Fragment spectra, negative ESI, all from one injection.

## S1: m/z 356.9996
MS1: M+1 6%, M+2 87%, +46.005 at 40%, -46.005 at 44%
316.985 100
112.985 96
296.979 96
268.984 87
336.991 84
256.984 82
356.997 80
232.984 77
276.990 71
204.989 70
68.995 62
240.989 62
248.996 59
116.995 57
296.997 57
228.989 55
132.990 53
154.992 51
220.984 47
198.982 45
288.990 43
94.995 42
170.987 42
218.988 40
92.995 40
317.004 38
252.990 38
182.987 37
Neutral losses: HF to 336.991. RT 7.7 min. Energy setting: 35.

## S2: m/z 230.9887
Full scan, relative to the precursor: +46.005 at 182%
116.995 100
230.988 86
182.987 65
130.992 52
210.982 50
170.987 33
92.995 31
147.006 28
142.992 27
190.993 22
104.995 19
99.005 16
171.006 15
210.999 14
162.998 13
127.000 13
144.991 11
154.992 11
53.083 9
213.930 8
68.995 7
Best ion formula, uncertain: C7HF6O2-. Estimated probability 0.53. RT 6.6 min. Energy setting: 35.
Assigned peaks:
  m/z 230.988 C7HF6O2- (precursor)
  m/z 210.982 C7F5O2-
  m/z 182.987 C6F5O-
  m/z 170.987 C5F5O-
  m/z 154.992 C5F5-
  m/z 142.992 C4F5-
  m/z 130.992 C3F5-
  m/z 116.995 C5F3-
  m/z 104.995 C4F3-
  m/z 99.005 C5HF2-
  m/z 92.995 C3F3-
  m/z 68.995 CF3-

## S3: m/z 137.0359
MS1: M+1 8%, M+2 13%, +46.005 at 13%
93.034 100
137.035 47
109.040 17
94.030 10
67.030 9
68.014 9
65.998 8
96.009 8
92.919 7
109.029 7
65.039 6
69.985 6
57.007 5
Ion C6H5N2O2-, likely [M-H]- of C6H6N2O2; structure open. RT 5.2 min. Energy setting: 35.

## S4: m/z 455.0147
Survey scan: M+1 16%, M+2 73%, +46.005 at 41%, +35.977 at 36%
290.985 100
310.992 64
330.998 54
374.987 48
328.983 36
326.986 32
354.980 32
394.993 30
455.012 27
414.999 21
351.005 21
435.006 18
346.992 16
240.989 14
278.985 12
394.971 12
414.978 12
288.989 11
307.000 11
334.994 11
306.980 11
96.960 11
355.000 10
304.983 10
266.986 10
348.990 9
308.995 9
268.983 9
Neutral losses: HF to 435.006, C2H4O2 to 394.993. RT 8.5 min. Energy setting: 35.

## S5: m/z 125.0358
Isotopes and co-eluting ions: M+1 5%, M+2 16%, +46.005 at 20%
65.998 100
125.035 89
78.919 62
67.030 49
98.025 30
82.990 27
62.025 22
Ion C5H5N2O2-, likely [M-H]- of C5H6N2O2; structure open. A better scan would help confirm this. Estimated probability 0.89. RT 6.3 min. Energy setting: 35.
Chance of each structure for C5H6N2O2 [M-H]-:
  1-Imidazoleacetic acid, O=C(O)Cn1ccnc1, p=0.38
  N-(2-methyl-1,3-oxazol-5-yl)formamide, Cc1ncc(NC=O)o1, p=0.10
  not listed, p=0.52
Assigned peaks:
  m/z 125.035 C5H5N2O2- (precursor)
  m/z 98.025 C4H4NO2-
  m/z 67.030 C3H3N2-
  m/z 65.998 C3NO-

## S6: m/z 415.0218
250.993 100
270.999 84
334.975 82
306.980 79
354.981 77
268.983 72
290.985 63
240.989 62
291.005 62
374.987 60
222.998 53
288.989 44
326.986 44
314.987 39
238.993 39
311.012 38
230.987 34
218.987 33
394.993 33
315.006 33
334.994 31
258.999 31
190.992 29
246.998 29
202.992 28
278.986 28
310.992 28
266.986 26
Likely metal adduct ion. Estimated probability 0.60. The spectrum may be mixed. RT 8.0 min. Energy setting: 35.

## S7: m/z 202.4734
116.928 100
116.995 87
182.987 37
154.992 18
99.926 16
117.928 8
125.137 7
Likely multiply charged ion. Another ion of the same compound would help confirm this. Estimated probability 0.90. The spectrum may be mixed. RT 8.7 min. Energy setting: 35.

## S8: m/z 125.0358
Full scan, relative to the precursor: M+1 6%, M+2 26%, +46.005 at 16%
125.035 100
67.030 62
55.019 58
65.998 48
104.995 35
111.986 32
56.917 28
Ion C5H5N2O2-, likely [M-H]- of C5H6N2O2; structure open. Estimated probability 0.72. RT 5.4 min. Energy setting: 35.
Chance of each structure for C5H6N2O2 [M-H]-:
  1,6-dioxa-2,7-diazaspiro[4.4]nona-2,7-diene, C1=NOC2(C1)CC=NO2, p=0.04
  4-hydroxy-5-methyl-3H-pyridazin-6-one, CC1=C(O)CN=NC1=O, p=0.04
  4-Methyloxazole-5-carboxamide, Cc1ncoc1C(N)=O, p=0.04
  not listed, p=0.88
Assigned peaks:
  m/z 125.035 C5H5N2O2- (precursor)
  m/z 67.030 C3H3N2-
  m/z 65.998 C3NO-
  m/z 55.019 C3H3O-

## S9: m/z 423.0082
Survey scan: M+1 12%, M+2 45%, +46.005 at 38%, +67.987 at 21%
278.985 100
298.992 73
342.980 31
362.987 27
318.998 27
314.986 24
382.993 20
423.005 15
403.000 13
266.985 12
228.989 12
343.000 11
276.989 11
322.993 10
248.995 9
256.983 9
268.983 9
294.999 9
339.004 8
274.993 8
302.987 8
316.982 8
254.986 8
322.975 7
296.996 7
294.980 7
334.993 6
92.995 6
Neutral losses: HF to 403.000, C2H4O2 to 362.987. RT 8.2 min. Energy setting: 35.

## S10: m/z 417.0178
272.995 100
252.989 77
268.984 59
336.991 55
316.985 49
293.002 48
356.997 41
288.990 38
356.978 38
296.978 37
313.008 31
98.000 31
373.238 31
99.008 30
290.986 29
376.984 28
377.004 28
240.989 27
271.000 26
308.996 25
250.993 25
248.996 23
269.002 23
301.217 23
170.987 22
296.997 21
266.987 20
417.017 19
No confident match or formula. The spectrum may be mixed. RT 8.0 min. Energy setting: 35.

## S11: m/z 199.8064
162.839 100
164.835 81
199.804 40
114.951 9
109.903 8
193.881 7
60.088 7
Likely inorganic or metal-containing ion. Estimated probability 0.80. RT 4.9 min. Energy setting: 35.

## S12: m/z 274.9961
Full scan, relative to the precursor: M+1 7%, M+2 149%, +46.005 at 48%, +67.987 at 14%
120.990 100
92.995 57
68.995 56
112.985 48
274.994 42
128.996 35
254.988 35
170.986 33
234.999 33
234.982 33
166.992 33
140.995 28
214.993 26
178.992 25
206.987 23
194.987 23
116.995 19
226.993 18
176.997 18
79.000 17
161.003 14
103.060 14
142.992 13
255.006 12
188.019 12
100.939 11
Best ion formula, uncertain: C9H2F7O2-. Estimated probability 0.63. RT 7.1 min. Energy setting: 35.
Assigned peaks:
  m/z 274.994 C9H2F7O2- (precursor)
  m/z 254.988 C9HF6O2-
  m/z 226.993 C8HF6O-
  m/z 178.992 C7F5-
  m/z 170.986 C5F5O-
  m/z 166.992 C6F5-
  m/z 120.990 C4F3O-
  m/z 116.995 C5F3-
  m/z 112.985 C2F3O2-
  m/z 92.995 C3F3-
  m/z 79.000 C2HF2O-
  m/z 68.995 CF3-

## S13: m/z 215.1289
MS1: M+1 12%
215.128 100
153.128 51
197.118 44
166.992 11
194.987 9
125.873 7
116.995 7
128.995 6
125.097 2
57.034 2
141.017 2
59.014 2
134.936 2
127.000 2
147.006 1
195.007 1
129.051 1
Likely Undecanedioic acid, O=C(O)CCCCCCCCCC(=O)O (C11H20O4, [M-H]-). Class: Fatty Acyls. Estimated probability 0.71. RT 6.7 min. Energy setting: 35.
Chance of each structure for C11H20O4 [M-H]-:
  Undecanedioic acid, O=C(O)CCCCCCCCCC(=O)O, p=0.71
  not listed, p=0.29
Assigned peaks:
  m/z 215.128 C11H19O4- (precursor)
  m/z 197.118 C11H17O3-
  m/z 153.128 C10H17O-

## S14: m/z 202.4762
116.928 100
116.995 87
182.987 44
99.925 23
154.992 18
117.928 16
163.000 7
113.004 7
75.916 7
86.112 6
Likely multiply charged ion. Another ion of the same compound would help confirm this. Estimated probability 0.90. The spectrum may be mixed. RT 8.4 min. Energy setting: 35.

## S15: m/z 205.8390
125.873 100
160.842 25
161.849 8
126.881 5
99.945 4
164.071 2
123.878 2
Likely inorganic or metal-containing ion. Estimated probability 0.80. RT 5.6 min. Energy setting: 35.

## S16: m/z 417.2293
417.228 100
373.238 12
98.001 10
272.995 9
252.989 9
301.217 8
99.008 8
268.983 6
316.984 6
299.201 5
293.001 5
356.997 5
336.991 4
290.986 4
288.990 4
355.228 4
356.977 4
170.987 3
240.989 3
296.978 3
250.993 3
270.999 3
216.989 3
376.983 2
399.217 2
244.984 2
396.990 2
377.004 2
Best ion formula, uncertain: C24H33O6-. The spectrum may be mixed. RT 7.9 min. Energy setting: 35.

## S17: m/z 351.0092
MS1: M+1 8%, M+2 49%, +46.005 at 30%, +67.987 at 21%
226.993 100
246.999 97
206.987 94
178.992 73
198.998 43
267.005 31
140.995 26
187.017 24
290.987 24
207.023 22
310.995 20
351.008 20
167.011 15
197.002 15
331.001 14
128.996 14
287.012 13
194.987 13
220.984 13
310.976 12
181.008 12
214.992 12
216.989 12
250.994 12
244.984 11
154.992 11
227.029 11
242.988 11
Neutral losses: HF to 331.001, C2H4O2 to 290.987. RT 7.4 min. Energy setting: 35.

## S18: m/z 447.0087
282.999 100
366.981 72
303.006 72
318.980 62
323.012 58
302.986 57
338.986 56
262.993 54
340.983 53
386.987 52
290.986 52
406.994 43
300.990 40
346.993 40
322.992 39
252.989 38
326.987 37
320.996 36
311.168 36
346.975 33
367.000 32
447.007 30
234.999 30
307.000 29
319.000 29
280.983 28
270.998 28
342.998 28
Neutral losses: C2H4O2 to 386.987. The spectrum may be mixed. RT 8.4 min. Energy setting: 35.

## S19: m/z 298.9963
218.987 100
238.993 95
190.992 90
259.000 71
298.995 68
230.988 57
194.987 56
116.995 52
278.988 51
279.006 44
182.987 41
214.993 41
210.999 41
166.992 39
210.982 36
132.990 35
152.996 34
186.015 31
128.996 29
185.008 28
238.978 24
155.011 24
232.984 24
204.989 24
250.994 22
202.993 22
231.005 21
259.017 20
Neutral losses: HF to 278.988. The spectrum may be mixed. RT 7.3 min. Energy setting: 35.

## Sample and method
Species: Homo sapiens
Acquired on: Thermo Orbitrap Fusion Lumos Tribrid
Study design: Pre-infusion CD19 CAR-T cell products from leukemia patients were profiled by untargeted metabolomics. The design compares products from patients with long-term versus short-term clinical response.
Method: reversed-phase negative mode
Clinical group: leukemia
Material: pre-infusion CD19 CAR-T cells
Run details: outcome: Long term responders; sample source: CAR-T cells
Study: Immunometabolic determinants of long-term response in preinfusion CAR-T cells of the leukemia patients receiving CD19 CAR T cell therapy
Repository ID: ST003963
